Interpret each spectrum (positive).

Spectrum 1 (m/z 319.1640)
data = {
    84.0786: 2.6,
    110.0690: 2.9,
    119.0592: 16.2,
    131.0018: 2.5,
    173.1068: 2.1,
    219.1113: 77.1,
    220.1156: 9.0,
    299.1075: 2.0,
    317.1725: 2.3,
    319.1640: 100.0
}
Ion formula probably C17H23N2O4+. A better scan would help confirm this. Confidence 0.74. tR 2.6 min.
Peak assignments: 119.0592: C7H7N2+; 219.1113: C12H15N2O2+; 319.1640: precursor

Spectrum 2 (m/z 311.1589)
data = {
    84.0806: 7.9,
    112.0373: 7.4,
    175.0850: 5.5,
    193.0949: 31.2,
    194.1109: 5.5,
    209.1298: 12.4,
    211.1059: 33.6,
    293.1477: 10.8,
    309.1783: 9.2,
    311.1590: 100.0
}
Ion formula probably C15H23N2O5+. Confidence 0.59. tR 2.6 min.
Peak assignments: 84.0806: C5H10N+; 112.0373: C5H6NO2+; 175.0850: C10H11N2O+; 193.0949: C10H13N2O2+; 211.1059: C10H15N2O3+; 293.1477: C15H21N2O4+; 311.1590: precursor

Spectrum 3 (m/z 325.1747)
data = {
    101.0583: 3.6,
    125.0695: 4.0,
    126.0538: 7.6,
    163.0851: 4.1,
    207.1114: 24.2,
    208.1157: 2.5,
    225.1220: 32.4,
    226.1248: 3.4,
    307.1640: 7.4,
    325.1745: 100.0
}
Likely formula C16H24N2O5 ([M+H]+, ion C16H25N2O5+). A better scan would help confirm this. Confidence 0.73. tR 2.7 min.
Peak assignments: 101.0583: C5H9O2+; 125.0695: C6H9N2O+; 126.0538: C6H8NO2+; 163.0851: C9H11N2O+; 207.1114: C11H15N2O2+; 225.1220: C11H17N2O3+; 307.1640: C16H23N2O4+; 325.1745: precursor

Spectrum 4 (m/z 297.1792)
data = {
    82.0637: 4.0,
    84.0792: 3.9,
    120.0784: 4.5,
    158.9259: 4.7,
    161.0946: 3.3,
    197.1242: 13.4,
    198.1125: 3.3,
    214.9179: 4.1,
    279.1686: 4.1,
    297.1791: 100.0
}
Ion formula probably C15H25N2O4+. A better scan would help confirm this. tR 2.7 min.

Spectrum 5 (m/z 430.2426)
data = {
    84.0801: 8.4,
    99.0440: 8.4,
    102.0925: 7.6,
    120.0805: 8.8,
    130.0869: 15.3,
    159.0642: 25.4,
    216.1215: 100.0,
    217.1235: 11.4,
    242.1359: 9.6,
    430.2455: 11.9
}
Likely COC(=O)CCC(=O)OCCN1C(C)(C)CC(OC(=O)CCC(=O)OC)CC1(C)C (C21H35NO8, [M+H]+). Likely class: Carboxylic acids and derivatives. Confidence 0.76. tR 3.4 min.
Peak assignments: 84.0801: C5H10N+ tetrahydropyridinium (piperidine type); 99.0440: C5H7O2+; 120.0805: C8H10N+; 159.0642: C7H11O4+ from *CCOC(=O)CCC(=O)OC; 216.1215: C10H18NO4+; 242.1359: C12H20NO4+
Candidates for C21H35NO8 [M+H]+, with the chance of each: COC(=O)CCC(=O)OCCN1C(C)(C)CC(OC(=O)CCC(=O)OC)CC1(C)C (76%); something else (24%)

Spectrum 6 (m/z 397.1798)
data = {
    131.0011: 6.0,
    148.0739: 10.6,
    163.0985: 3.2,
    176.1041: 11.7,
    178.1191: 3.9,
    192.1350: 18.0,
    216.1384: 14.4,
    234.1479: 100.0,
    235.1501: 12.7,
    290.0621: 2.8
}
Ion formula probably C19H29N2O5S+. Likely class: Carboxylic acids and derivatives. Confidence 0.81. tR 3.6 min.
Peak assignments: 148.0739: C9H10NO+; 216.1384: C11H22NOS+; 234.1479: C14H20NO2+

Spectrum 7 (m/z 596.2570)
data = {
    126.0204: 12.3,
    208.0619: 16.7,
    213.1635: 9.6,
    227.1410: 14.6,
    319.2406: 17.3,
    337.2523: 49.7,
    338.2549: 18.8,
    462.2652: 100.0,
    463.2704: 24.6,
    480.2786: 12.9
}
Tentatively 3-Sulfocholyltaurine, CC(CCC(=O)NCCS(=O)(=O)O)C1CCC2C3C(O)CC4CC(OS(=O)(=O)O)CCC4(C)C3CC(O)C12C or a related isomer (C26H45NO10S2, [M+H]+). Likely class: Steroids and steroid derivatives. Confidence 0.52. tR 3.9 min.
Peak assignments: 126.0204: C2H8NO3S+; 208.0619: C7H14NO4S+; 227.1410: C16H19O+; 337.2523: C21H37OS+; 480.2786: C23H46NO5S2+
Candidates for C26H45NO10S2 [M+H]+, with the chance of each: 3-Sulfocholyltaurine, CC(CCC(=O)NCCS(=O)(=O)O)C1CCC2C3C(O)CC4CC(OS(=O)(=O)O)CCC4(C)C3CC(O)C12C (40%); CC(CCC(=O)NCCS(=O)(=O)O)C1CCC2C3C(OS(=O)(=O)O)CC4CC(O)CCC4(C)C3CC(O)C12C (13%); CC(CCC(=O)NCCS(=O)(=O)O)C1CCC2C3C(OS(=O)(=O)O)C(O)C4CC(O)CCC4(C)C3CCC12C (6%); something else (41%)

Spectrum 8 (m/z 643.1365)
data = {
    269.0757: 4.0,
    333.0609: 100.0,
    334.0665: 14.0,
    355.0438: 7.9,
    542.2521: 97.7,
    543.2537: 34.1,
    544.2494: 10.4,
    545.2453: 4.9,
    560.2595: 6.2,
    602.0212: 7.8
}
Ion formula probably C24H28N8NaO8S2+. A better scan would help confirm this. Much of the strong signal is not assigned to this ion. tR 3.9 min.

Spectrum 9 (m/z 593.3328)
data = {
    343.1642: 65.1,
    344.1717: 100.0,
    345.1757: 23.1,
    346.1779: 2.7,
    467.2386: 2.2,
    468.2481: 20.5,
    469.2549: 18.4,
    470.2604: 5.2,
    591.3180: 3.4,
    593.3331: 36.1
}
Likely formula C33H44N4O6 ([M+H]+, ion C33H45N4O6+). Likely class: Tetrapyrroles and derivatives. Confidence 0.88. tR 4.1 min.
Peak assignments: 344.1717: C22H22N3O+; 468.2481: C31H34NO3+; 469.2549: C28H37O6+; 593.3331: precursor
Candidates for C33H44N4O6 [M+H]+, with the chance of each: CCC1=C(C)C(=O)NC1CC1=NC(=Cc2[nH]c(CC3NC(=O)C(CC)C3C)c(C)c2CCC(=O)O)C(CCC(=O)O)=C1C (in silico) (12%); CCC=C(C)C(Cc1[nH]c(C=C2N=C(CC3NC(=O)C(C)=C3CC)C(C)=C2CCC(=O)O)c(CCC(=O)O)c1C)NC=O (4%); something else (84%)

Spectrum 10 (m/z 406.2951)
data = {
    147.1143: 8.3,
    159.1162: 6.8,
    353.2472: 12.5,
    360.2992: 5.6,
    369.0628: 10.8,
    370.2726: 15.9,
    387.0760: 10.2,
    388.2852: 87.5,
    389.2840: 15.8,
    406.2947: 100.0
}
Precursor loses 2 H2O to 370.2726. Small ions: 159.1162 C12H15+. Ranked ion formulas (unconfirmed): C21H44NO4S+ (score 0.12, explains 62%). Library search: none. tR 4.1 min.

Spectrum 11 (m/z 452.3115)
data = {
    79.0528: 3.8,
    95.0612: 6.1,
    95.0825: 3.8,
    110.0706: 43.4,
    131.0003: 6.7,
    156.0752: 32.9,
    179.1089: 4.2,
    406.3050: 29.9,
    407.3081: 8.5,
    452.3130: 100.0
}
Precursor loses CH2O2 to 406.3050. Small ions: 79.0528 C6H7+. Formula: undetermined. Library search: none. tR 4.3 min.

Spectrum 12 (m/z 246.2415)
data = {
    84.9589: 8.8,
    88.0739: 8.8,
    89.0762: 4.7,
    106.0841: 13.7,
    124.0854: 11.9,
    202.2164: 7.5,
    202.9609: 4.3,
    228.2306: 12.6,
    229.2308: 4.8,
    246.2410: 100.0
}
The ion is C14H32NO2+. A better scan would help confirm this. tR 4.5 min.

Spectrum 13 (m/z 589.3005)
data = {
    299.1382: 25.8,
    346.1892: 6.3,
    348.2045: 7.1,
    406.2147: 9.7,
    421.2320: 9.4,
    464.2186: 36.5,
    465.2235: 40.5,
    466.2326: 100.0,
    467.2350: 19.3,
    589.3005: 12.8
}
Likely formula C33H40N4O6 ([M+H]+, ion C33H41N4O6+). Likely class: Tetrapyrroles and derivatives. Confidence 0.85. tR 4.6 min.
Peak assignments: 299.1382: C20H17N3+•; 348.2045: C22H26N3O+; 406.2147: C29H28NO+; 421.2320: C27H33O4+; 464.2186: C31H30NO3+; 465.2235: C28H33O6+; 466.2326: C31H32NO3+; 589.3005: precursor
Candidates for C33H40N4O6 [M+H]+, with the chance of each: CC=C1C(=CC2=NC(=Cc3[nH]c(CC4NC(=O)C(CC)=C4C)c(C)c3CCC(=O)O)C(CCC(=O)O)=C2C)NC(=O)C1C (in silico) (13%); something else (87%)

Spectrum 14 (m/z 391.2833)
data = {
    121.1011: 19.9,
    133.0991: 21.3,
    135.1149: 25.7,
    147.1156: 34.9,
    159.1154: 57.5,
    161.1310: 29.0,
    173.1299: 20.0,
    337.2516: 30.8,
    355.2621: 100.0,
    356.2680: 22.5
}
Likely formula C24H38O4 ([M+H]+, ion C24H39O4+). Likely class: Steroids and steroid derivatives. Confidence 0.81. tR 4.8 min.
Peak assignments: 133.0991: C10H13+; 135.1149: C10H15+; 147.1156: C11H15+; 159.1154: C12H15+; 161.1310: C12H17+; 173.1299: C13H17+
Candidates, with the chance of each: CC(CCC(=O)O)C1CCC2C3CC(=O)C4CC(O)CCC4(C)C3CCC12C as [M+H]+ (16%); 3beta,7beta-Dihydroxychol-5-en-24-oic Acid, CC(CCC(=O)O)C1CCC2C3C(O)C=C4CC(O)CCC4(C)C3CCC12C as [M+H]+ (6%); Muricholic acid, CC(CCC(=O)O)C1CCC2C3C(O)C(O)C4CC(O)CCC4(C)C3CCC12C as [M+H-H2O]+ (4%); 12alpha-hydroxy-3-oxo-5beta-cholan-24-oate, CC(CCC(=O)O)C1CCC2C3CCC4CC(=O)CCC4(C)C3CC(O)C12C as [M+H]+ (4%); something else (70%)

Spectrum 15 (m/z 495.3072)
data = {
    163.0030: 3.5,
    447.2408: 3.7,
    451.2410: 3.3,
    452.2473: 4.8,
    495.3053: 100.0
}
Likely formula C29H44O5 ([M+Na]+, ion C29H44NaO5+). This ion alone may not settle the call. Confidence 0.74. tR 5.2 min.
Peak assignments: 451.2410: C26H36NaO5+; 452.2473: C26H37NaO5+•; 495.3053: precursor

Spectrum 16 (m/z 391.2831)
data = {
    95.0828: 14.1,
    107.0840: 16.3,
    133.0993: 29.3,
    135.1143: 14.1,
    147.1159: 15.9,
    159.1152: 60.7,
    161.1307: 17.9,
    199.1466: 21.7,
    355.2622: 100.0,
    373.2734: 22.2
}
Likely formula C24H38O4 ([M+H]+, ion C24H39O4+). Likely class: Steroids and steroid derivatives. Confidence 0.80. tR 5.5 min.
Peak assignments: 107.0840: C8H11+; 133.0993: C10H13+; 147.1159: C11H15+; 159.1152: C12H15+; 161.1307: C12H17+; 199.1466: C15H19+
Candidates for C24H38O4 [M+H]+, with the chance of each: CC(CCC(=O)O)C1CCC2C3CC(=O)C4CC(O)CCC4(C)C3CCC12C (9%); 3beta,7beta-Dihydroxychol-5-en-24-oic Acid, CC(CCC(=O)O)C1CCC2C3C(O)C=C4CC(O)CCC4(C)C3CCC12C (5%); something else (86%)

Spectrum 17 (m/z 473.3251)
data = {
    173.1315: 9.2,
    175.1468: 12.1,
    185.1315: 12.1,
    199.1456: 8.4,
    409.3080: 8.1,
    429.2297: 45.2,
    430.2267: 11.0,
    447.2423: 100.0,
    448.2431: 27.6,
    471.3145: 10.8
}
Ion formula probably C29H45O5+. Much of the strong signal is not assigned to this ion. tR 5.5 min.

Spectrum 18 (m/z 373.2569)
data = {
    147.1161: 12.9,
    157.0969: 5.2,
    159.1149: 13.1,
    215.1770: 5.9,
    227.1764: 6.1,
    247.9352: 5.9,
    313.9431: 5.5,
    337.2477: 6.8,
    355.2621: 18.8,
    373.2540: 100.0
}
Small ions: 159.1149 C12H15+, 147.1161 C11H15+. Formula: undetermined. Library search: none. tR 5.8 min.

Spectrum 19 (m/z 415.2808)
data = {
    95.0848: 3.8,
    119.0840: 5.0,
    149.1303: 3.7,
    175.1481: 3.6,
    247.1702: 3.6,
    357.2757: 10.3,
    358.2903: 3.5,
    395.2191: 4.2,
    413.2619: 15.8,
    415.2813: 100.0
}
Small ions: 149.1303 C11H17+, 119.0840 C9H11+, 95.0848 C7H11+. Formula: undetermined. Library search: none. tR 6.0 min.

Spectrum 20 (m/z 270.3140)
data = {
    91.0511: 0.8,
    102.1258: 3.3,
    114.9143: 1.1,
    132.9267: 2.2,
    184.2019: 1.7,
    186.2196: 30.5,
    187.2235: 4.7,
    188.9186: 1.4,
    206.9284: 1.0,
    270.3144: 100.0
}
The ion is C18H40N+. Likely class: Organonitrogen compounds. A better scan would help confirm this. Confidence 0.97. tR 6.1 min.
Peak assignments: 102.1258: C6H16N+; 186.2196: C12H28N+; 270.3144: precursor

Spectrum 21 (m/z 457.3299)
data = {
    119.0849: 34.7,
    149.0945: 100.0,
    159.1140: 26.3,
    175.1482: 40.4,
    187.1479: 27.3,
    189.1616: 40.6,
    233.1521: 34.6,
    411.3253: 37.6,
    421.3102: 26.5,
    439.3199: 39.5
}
Likely formula C29H44O4 ([M+H]+, ion C29H45O4+). A better scan would help confirm this. Confidence 0.71. tR 6.3 min.
Peak assignments: 119.0849: C9H11+; 149.0945: C10H13O+; 189.1616: C14H21+; 233.1521: C15H21O2+
Candidates for C29H44O4 [M+H]+, with the chance of each: 30-Norhederagenin, C=C1CCC2(C(=O)O)CCC3(C)C(=CCC4C5(C)CCC(O)C(C)(CO)C5CCC43C)C2C1 (13%); CC1=C2C3=CCC4C5(C)CC(O)C(O)C(C)C5CCC4(C)C3(C)CCC2(C(=O)O)CCC1C (3%); something else (84%)

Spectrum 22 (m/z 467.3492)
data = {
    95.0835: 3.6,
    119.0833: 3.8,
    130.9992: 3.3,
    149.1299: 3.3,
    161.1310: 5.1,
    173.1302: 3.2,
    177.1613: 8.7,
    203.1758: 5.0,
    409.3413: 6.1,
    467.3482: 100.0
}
Ion formula probably C31H47O3+. Confidence 0.65. tR 7.2 min.
Peak assignments: 161.1310: C12H17+; 173.1302: C13H17+; 177.1613: C13H21+; 409.3413: C29H45O+; 467.3482: precursor

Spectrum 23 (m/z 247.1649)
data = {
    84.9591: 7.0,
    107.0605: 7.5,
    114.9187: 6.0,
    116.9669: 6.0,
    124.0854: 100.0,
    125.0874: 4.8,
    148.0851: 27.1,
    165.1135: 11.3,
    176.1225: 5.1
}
Possibly a dimer of the ion at 124.0854. Small ions: 148.0851 C8H10N3+, 124.0854 C6H10N3+. Formula: undetermined. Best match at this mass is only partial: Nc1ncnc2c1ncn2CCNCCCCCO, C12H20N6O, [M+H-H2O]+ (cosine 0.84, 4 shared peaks). tR 7.2 min.

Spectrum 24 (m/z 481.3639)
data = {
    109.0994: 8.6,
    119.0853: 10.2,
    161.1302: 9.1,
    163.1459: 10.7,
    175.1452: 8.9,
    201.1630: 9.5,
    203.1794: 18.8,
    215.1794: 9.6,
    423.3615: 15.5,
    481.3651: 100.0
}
Small ions: 163.1459 C12H19+, 161.1302 C12H17+, 109.0994 C8H13+. Formula: undetermined. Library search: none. tR 7.3 min.

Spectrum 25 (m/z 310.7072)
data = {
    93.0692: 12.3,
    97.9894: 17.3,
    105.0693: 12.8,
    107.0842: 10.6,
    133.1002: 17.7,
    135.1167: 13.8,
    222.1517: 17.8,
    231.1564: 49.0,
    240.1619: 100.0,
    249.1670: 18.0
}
Small ions: 107.0842 C8H11+, 105.0693 C8H9+, 93.0692 C7H9+. Formula: undetermined. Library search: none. tR 7.3 min.

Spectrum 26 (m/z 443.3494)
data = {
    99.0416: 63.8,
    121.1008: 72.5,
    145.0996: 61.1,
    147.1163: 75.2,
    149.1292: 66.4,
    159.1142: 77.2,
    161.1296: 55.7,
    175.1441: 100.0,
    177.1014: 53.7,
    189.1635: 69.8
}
The ion is C29H47O3+. tR 7.6 min.

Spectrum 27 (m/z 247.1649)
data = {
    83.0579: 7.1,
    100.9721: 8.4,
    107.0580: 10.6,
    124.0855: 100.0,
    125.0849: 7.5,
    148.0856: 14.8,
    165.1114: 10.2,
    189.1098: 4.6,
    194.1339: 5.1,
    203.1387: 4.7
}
Ion formula probably C12H19N6+. A better scan would help confirm this. Confidence 0.62. tR 7.8 min.
Peak assignments: 124.0855: C6H10N3+; 148.0856: C8H10N3+; 165.1114: C8H13N4+

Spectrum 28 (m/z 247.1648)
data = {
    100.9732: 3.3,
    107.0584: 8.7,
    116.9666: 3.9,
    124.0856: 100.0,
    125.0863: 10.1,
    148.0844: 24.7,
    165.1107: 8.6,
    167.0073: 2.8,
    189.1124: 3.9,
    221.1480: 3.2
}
Ion formula probably C12H19N6+. A better scan would help confirm this. Confidence 0.75. tR 8.3 min.
Peak assignments: 107.0584: C6H7N2+; 124.0856: C6H10N3+

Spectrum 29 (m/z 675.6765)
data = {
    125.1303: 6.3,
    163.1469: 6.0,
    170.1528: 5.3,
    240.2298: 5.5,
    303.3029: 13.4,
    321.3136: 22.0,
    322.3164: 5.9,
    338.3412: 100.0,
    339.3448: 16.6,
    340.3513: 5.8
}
The ion is C44H87N2O2+. tR 9.2 min.

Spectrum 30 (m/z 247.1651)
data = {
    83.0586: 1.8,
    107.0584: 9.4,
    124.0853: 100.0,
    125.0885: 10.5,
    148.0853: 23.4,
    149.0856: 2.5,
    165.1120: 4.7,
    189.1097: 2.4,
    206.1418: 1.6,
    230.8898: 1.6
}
Ion formula probably C12H19N6+. Confidence 0.74. tR 9.3 min.
Peak assignments: 107.0584: C6H7N2+; 124.0853: C6H10N3+; 148.0853: C8H10N3+; 165.1120: C8H13N4+

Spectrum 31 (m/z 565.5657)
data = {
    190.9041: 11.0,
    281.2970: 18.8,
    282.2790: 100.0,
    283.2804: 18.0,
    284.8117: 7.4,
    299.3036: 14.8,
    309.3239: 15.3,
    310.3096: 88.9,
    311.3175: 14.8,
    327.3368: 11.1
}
Ion formula probably C36H73N2O2+. This spectrum alone may not be enough to confirm it. tR 9.7 min.

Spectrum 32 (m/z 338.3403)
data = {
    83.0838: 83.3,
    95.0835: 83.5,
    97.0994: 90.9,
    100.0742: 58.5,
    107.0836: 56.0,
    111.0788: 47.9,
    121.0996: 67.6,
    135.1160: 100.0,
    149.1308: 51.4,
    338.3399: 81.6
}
Likely formula C22H43NO ([M+H]+, ion C22H44NO+). Likely class: Fatty Acyls. Confidence 0.95. tR 9.7 min.
Peak assignments: 83.0838: C6H11+; 97.0994: C7H13+; 100.0742: C5H10NO+; 107.0836: C8H11+; 111.0788: C7H11O+; 121.0996: C9H13+; 135.1160: C10H15+; 149.1308: C11H17+; 338.3399: precursor

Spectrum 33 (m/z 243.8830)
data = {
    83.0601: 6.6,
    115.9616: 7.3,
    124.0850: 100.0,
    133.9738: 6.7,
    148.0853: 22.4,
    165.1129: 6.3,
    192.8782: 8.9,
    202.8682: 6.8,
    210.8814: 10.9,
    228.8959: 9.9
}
Formula: undetermined. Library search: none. tR 9.9 min.

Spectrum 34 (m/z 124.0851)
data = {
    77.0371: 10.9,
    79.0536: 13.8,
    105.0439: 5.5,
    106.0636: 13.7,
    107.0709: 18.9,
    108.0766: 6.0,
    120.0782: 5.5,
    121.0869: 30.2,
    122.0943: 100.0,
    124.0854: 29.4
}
Small ions: 79.0536 C6H7+, 77.0371 C6H5+. Formula: undetermined. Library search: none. tR 10.0 min.

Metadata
Sample origin: Mus musculus
Instrument: maXis
This injection: material: feces; genotype: TH-Cre; time: day 9 of C21; treatment: activating DREADD virus with C21
MassIVE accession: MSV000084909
